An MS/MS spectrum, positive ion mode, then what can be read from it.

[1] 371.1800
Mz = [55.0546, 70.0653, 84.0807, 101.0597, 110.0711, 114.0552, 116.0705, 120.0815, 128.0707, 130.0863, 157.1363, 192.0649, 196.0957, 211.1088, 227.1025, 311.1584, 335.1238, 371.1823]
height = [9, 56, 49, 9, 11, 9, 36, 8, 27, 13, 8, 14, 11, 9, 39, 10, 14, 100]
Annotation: Losses from the precursor: C2H4O2 to 311.1584. Low-mass fragments fit 130.0863 C6H12NO2+, 128.0707 C6H10NO2+, 116.0705 C5H10NO2+, 114.0552 C5H8NO2+, 110.0711 C5H8N3+, 101.0597 C5H9O2+, 84.0807 C5H10N+, 70.0653 C4H8N+, 55.0546 C4H7+. Commonly read as 110.0711 (histidine immonium), 84.0807 (lysine or pipecolate immonium), 70.0653 (proline immonium), though other structures fit. Formula: undetermined. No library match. Retention 0.5 min.

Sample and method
Organism or sample type: Mus musculus
MS platform: Q Exactive
Method: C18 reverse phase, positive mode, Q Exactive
Strain: C57BL/6N
Extract: methanol-water (1:1)
Material: stool
Latitude and longitude as deposited: 42.06 N, 87.67 W
Treatment: MV
Sleep: ad libitum
Time: surgery
Title: ONR Primary - Stool
Repository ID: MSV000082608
